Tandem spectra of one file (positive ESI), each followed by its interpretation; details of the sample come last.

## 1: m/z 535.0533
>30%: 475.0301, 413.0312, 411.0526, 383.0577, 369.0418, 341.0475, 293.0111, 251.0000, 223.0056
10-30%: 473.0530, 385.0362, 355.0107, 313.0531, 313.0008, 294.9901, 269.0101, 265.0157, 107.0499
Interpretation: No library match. Candidate ion formulas, none certain: C14H19N2O20+ (score 0.18, explains 97%). Small ions: 107.0499 C7H7O+. It comes off at 229 s.

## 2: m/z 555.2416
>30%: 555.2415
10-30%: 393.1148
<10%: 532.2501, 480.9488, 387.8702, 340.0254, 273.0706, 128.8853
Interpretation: C25H40NaO12+; most likely C25H40O12 as [M+Na]+. No structure assigned. This ion alone may not settle the call. (p = 0.72). It comes off at 234 s.
Peaks: 393.1148 C17H22NaO9+; 532.2501 C25H40O12+•; 555.2415 C25H40NaO12+ precursor

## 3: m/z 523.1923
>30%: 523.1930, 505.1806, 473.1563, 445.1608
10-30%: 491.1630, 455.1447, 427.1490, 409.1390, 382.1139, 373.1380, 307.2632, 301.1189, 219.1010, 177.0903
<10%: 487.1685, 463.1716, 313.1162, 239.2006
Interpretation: Tentative composition C24H31N2O11+. This ion alone may not settle the call. (p = 0.51). It comes off at 243 s.
Peaks: 177.0903 C11H13O2+; 219.1010 C13H15O3+; 301.1189 C16H17N2O4+; 373.1380 C19H21N2O6+; 382.1139 C17H20NO9+; 409.1390 C22H21N2O6+; 427.1490 C22H23N2O7+ (loss of C2H8O4); 445.1608 C22H25N2O8+ (loss of C2H6O3); 455.1447 C23H23N2O8+ (loss of CH8O3); 463.1716 C22H27N2O9+ (loss of C2H4O2); 473.1563 C23H25N2O9+ (loss of CH6O2); 505.1806 C24H29N2O10+ (loss of H2O); 523.1930 C24H31N2O11+ precursor

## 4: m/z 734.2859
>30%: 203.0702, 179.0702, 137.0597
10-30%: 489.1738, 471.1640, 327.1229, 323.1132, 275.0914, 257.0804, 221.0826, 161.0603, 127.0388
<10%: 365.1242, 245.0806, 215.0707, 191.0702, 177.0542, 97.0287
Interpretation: Tentative composition C32H48NO18+. (p = 0.61). It comes off at 245 s.
Peaks: 97.0287 C5H5O2+; 127.0388 C6H7O3+; 137.0597 C8H9O2+; 161.0603 C10H9O2+; 177.0542 C10H9O3+; 179.0702 C10H11O3+; 191.0702 C11H11O3+; 203.0702 C12H11O3+; 215.0707 C13H11O3+; 245.0806 C14H13O4+; 257.0804 C15H13O4+; 275.0914 C15H15O5+; 323.1132 C16H19O7+; 327.1229 C19H19O5+; 365.1242 C18H21O8+

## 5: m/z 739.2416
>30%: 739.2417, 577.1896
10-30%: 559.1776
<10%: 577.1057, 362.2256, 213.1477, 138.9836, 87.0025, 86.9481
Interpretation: Tentative composition C32H44NaO18+. (p = 0.74). It comes off at 245 s.
Peaks: 213.1477 C12H21O3+; 559.1776 C26H32NaO12+; 577.1057 C22H25O18+; 577.1896 C26H34NaO13+; 739.2417 C32H44NaO18+ precursor

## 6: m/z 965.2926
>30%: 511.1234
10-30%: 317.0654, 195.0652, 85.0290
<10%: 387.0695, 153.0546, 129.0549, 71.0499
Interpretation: C44H53O24+; most likely C44H52O24 as [M+H]+. No structure assigned. (p = 0.90). It comes off at 251 s.
Peaks: 71.0499 C4H7O+; 85.0290 C4H5O2+; 129.0549 C6H9O3+; 153.0546 C8H9O3+; 195.0652 C10H11O4+; 317.0654 C16H13O7+; 387.0695 C19H15O9+; 511.1234 C26H23O11+

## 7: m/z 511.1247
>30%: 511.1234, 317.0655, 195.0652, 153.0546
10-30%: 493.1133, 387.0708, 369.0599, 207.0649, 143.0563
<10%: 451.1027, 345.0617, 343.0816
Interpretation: Tentative composition C26H23O11+. This scan alone may not settle the call. (p = 0.79). It comes off at 251 s.
Peaks: 153.0546 C8H9O3+; 195.0652 C10H11O4+; 207.0649 C11H11O4+; 317.0655 C16H13O7+; 343.0816 C18H15O7+; 345.0617 C17H13O8+; 369.0599 C19H13O8+; 387.0708 C19H15O9+; 451.1027 C24H19O9+ (loss of C2H4O2); 493.1133 C26H21O10+ (loss of H2O); 511.1234 C26H23O11+ precursor

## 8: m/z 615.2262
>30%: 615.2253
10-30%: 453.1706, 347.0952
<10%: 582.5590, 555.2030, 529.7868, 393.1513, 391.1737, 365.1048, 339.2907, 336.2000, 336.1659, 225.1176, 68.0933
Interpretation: Tentative composition C26H40NaO15+. It comes off at 268 s.

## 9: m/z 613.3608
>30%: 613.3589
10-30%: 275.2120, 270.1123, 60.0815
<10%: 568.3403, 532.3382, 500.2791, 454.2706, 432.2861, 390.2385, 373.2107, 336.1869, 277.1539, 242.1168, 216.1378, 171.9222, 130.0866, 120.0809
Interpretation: Tentative composition C33H49N4O7+. (p = 0.51). It comes off at 270 s.
Peaks: 60.0815 C3H10N+; 120.0809 C8H10N+; 130.0866 C6H12NO2+; 216.1378 C14H18NO+; 270.1123 C16H16NO3+; 275.2120 C17H27N2O+; 277.1539 C15H21N2O3+; 336.1869 C26H24+•; 373.2107 C21H29N2O4+; 390.2385 C21H32N3O4+; 432.2861 C24H38N3O4+; 454.2706 C26H36N3O4+; 500.2791 C32H38NO4+; 532.3382 C29H46N3O6+ (loss of C4H3NO); 568.3403 C32H46N3O6+ (loss of CH3NO); 613.3589 C33H49N4O7+ precursor

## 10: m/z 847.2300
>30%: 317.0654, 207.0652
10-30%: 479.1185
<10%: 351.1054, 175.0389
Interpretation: C39H43O21+; most likely C39H42O21 as [M+H]+. No structure assigned. Likely class: Flavonoids. (p = 0.87). It comes off at 292 s.
Peaks: 175.0389 C10H7O3+; 207.0652 C11H11O4+; 317.0654 C16H13O7+; 479.1185 C22H23O12+

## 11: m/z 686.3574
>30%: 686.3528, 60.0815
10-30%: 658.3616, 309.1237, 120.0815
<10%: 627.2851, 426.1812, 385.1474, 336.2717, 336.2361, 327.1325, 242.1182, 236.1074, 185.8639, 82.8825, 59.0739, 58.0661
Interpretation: Tentative composition C38H48N5O7+. This ion alone may not settle the call. (p = 0.63). It comes off at 295 s.
Peaks: 58.0661 C3H8N+; 60.0815 C3H10N+; 120.0815 C8H10N+; 236.1074 C16H14NO+; 242.1182 C15H16NO2+; 309.1237 C18H17N2O3+; 426.1812 C26H24N3O3+; 627.2851 C35H39N4O7+ (loss of C3H9N); 658.3616 C37H48N5O6+ (loss of CO); 686.3528 C38H48N5O7+ precursor

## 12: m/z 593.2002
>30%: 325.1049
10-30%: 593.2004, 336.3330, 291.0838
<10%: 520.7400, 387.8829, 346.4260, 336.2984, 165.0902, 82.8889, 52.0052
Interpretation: Tentative composition C27H38KO12+. This ion alone may not settle the call. (p = 0.72). It comes off at 296 s.
Peaks: 165.0902 C10H13O2+; 291.0838 C10H20KO7+; 325.1049 C14H22KO6+; 593.2004 C27H38KO12+ precursor

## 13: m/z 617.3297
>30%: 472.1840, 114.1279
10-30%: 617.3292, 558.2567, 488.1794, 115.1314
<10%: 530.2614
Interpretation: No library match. No confident formula. Mass differences fit C3H9N to 558.2567. Small ions: 114.1279 C7H16N+. It comes off at 299 s.

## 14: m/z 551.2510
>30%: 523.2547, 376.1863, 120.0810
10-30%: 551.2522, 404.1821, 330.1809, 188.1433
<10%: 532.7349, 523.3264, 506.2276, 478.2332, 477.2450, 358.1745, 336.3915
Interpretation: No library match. No confident formula. Mass differences fit CO to 523.2547. Small ions: 120.0810 C8H10N+. It comes off at 337 s.

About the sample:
Organism or sample type: Notocactus
Instrument: Orbitrap Fusion
Material: leaf
Setting: botanical garden, adult live plants
Data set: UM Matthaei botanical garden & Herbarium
Keywords: Plant peptides
